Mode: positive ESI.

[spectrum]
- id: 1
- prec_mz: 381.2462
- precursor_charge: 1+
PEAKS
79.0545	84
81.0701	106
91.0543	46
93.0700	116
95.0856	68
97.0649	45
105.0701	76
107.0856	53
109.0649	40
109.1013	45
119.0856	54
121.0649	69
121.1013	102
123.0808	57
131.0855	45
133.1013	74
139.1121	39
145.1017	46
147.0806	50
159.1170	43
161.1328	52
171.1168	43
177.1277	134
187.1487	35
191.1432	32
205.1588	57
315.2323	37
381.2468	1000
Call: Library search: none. Candidate ion formulas, none certain: C22H37O3S+, score 0.54. Fragments with one fitting formula: 121.1013 C9H13+, 93.0700 C7H9+, 81.0701 C6H9+. Retention time: 492 s.

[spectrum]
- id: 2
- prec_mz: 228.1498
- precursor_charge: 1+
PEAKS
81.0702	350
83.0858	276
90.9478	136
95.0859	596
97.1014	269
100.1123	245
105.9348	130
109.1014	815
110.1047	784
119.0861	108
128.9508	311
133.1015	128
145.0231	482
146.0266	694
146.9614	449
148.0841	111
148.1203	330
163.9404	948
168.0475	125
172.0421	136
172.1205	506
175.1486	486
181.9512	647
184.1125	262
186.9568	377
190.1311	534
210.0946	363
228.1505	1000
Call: Tentative composition C14H18N3+. A better scan would help confirm this. Some main peaks are unassigned, so the spectrum may be mixed. Retention time: 493 s.

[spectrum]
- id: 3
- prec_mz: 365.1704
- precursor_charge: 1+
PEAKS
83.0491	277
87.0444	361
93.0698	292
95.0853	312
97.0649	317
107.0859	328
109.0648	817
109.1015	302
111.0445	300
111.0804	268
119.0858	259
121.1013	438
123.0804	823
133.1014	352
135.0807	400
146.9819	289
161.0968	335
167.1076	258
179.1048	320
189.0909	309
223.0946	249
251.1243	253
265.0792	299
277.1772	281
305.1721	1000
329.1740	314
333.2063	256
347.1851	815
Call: Likely formula C14H31O7P ([M+Na]+, ion C14H31NaO7P+). Likely class: Organic phosphoric acids and derivatives. A better scan would help confirm this. Confidence 0.87. Retention time: 494 s.
Structure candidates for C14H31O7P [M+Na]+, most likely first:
- bis(2-butoxyethyl) 2-hydroxyethyl phosphate, CCCCOCCOP(=O)(OCCO)OCCOCCCC (0.29)
- not listed (0.71)

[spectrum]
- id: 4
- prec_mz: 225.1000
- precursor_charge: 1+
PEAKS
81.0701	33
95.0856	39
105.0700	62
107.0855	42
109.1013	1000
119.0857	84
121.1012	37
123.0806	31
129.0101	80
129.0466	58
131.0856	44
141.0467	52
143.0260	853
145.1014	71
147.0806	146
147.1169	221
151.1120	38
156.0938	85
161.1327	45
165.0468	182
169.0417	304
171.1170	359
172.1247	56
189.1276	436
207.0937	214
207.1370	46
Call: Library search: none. No formula scored well. Fragments with one fitting formula: 145.1014 C11H13+, 119.0857 C9H11+, 109.1013 C8H13+. Retention time: 495 s.

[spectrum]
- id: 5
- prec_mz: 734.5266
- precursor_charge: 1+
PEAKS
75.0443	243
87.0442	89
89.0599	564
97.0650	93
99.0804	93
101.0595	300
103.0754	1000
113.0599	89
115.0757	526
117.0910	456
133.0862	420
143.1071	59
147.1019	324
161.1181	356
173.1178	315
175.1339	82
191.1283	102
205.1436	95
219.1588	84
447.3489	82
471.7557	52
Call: Tentative composition C35H76NO14+. Confidence 0.65. Retention time: 498 s.

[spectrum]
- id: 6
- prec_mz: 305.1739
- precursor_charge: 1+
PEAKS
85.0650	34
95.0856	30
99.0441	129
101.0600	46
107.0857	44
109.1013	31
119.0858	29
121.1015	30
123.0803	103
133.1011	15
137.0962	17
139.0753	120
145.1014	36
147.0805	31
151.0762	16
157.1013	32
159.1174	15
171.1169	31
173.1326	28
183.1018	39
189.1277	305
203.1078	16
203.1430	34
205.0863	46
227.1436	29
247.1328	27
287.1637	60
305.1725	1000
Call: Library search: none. Candidate ion formulas, none certain: C18H25O4+, score 0.89. Losses from the precursor: H2O to 287.1637. Fragments with one fitting formula: 107.0857 C8H11+, 101.0600 C5H9O2+, 99.0441 C5H7O2+. Retention time: 498 s.

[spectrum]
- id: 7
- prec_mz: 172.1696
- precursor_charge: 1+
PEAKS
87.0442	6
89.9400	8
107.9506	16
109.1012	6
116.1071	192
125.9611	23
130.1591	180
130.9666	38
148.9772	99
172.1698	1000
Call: Tentatively N,N-Dibutylacetamide, CCCCN(CCCC)C(C)=O (C10H21NO, [M+H]+). Likely class: Carboxylic acids and derivatives. A better scan would help confirm this. Confidence 0.61. Retention time: 501 s.
Structure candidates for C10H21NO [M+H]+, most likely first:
- N,N-Dibutylacetamide, CCCCN(CCCC)C(C)=O (0.61)
- not listed (0.39)

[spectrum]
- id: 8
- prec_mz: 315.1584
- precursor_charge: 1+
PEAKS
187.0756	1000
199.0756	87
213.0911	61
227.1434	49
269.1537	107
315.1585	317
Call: Tentatively CC(=O)c1ccc2c(c1)C(=O)CC1C(C)(C(=O)O)CCCC21C (C19H22O4, [M+H]+). Likely class: Prenol lipids. Confidence 0.59. Retention time: 501 s.
Structure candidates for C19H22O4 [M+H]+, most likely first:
- CC(=O)c1ccc2c(c1)C(=O)CC1C(C)(C(=O)O)CCCC21C (0.59)
- not listed (0.41)

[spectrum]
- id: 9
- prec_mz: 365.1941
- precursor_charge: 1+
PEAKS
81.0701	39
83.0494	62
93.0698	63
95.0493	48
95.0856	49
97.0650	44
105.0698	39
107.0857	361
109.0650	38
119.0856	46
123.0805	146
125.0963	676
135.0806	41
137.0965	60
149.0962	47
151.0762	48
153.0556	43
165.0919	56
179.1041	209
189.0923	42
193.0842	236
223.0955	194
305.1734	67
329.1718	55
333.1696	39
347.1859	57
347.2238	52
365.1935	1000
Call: Likely formula C18H30O6 ([M+Na]+, ion C18H30NaO6+). Confidence 0.84. Retention time: 502 s.

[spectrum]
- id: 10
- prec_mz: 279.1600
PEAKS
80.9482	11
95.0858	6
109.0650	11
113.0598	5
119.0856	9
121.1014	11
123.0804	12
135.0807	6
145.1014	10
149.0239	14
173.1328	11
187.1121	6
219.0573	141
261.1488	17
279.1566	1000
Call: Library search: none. No formula scored well. Losses from the precursor: H2O to 261.1488. Fragments with one fitting formula: 123.0804 C8H11O+, 121.1014 C9H13+, 109.0650 C7H9O+. Retention time: 503 s.

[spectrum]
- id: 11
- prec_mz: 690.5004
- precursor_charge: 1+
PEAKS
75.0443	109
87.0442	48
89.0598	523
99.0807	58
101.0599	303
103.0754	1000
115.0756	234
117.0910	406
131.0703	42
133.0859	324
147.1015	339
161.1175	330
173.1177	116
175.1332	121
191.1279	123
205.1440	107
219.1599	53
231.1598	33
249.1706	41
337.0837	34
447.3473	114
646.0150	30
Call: Likely formula C33H68O13 ([M+NH4]+, ion C33H72NO13+). Confidence 0.76. Retention time: 503 s.

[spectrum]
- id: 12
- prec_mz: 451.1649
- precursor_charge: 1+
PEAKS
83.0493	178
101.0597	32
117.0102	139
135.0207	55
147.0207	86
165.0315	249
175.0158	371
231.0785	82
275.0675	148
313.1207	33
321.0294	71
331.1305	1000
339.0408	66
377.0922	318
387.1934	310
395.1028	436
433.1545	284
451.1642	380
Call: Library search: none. Candidate ion formulas, none certain: C19H33O8P2+, score 0.70. The first would be C19H32O8P2 as [M+H]+. Losses from the precursor: H2O to 433.1545, C4H8 to 395.1028. Fragments with one fitting formula: 83.0493 C5H7O+. Retention time: 505 s.

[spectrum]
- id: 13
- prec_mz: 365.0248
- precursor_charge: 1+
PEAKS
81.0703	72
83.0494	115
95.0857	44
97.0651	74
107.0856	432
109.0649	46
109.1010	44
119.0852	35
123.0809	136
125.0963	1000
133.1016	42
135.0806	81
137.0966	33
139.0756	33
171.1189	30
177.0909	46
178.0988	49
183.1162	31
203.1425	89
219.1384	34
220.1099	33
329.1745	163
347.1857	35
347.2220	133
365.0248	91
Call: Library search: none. No formula scored well. Fragments with one fitting formula: 125.0963 C8H13O+, 123.0809 C8H11O+, 107.0856 C8H11+. Retention time: 505 s.

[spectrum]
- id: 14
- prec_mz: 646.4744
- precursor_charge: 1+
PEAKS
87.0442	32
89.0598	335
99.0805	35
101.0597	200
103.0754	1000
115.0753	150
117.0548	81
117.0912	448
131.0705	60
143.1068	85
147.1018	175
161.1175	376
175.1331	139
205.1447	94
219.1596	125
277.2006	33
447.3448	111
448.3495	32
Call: Likely formula C31H64O12 ([M+NH4]+, ion C31H68NO12+). Confidence 0.83. Retention time: 506 s.

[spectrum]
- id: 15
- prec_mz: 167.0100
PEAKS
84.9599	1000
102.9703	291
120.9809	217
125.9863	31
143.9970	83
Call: Reads as calcium adduct ion (CaC3H8N2O2Na+). Confidence 0.86. Retention time: 506 s.

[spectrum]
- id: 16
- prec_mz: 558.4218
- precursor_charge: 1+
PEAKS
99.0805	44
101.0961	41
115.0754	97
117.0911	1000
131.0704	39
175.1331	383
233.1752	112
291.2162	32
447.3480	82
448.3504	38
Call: Tentatively PPG (9), CC(O)COC(C)COC(C)COC(C)COC(C)COC(C)COC(C)COC(C)COC(C)CO (C27H56O10, [M+NH4]+). Likely class: Organooxygen compounds. Confidence 0.67. Retention time: 506 s.
Structure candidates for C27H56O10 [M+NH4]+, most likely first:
- PPG (9), CC(O)COC(C)COC(C)COC(C)COC(C)COC(C)COC(C)COC(C)COC(C)CO (0.67)
- not listed (0.33)

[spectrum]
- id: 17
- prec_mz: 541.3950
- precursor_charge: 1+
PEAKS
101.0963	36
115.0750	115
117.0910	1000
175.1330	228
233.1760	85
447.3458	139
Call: Tentatively PPG (9), CC(O)COC(C)COC(C)COC(C)COC(C)COC(C)COC(C)COC(C)COC(C)CO (C27H56O10, [M+H]+). Likely class: Organooxygen compounds. Confidence 0.67. Retention time: 508 s.
Structure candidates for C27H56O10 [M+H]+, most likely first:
- PPG (9), CC(O)COC(C)COC(C)COC(C)COC(C)COC(C)COC(C)COC(C)COC(C)CO (0.67)
- not listed (0.33)

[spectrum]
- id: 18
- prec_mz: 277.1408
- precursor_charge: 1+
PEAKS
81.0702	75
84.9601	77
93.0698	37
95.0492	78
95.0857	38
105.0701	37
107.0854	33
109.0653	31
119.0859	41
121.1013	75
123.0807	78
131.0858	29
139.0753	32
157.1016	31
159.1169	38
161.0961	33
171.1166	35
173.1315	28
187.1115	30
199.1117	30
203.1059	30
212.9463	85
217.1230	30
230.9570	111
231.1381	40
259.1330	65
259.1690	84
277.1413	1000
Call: Likely formula C14H22O4 ([M+Na]+, ion C14H22NaO4+). Another ion of the same compound would help confirm this. Confidence 0.83. Retention time: 508 s.

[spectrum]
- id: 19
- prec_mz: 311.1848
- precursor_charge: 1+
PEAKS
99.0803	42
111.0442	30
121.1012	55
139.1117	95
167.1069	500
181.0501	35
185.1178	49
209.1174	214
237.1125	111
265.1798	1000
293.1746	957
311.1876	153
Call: Tentative composition C17H27O5+. A better scan would help confirm this. Confidence 0.89. Retention time: 509 s.

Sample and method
Organism or sample type: Pseudo-nitzschia delicatissima
Acquired on: Q-Exactive
Material: culture dissolved organic matter
Extract: filtered (DOM)
Study: Pseudonitzschia Metabolomes
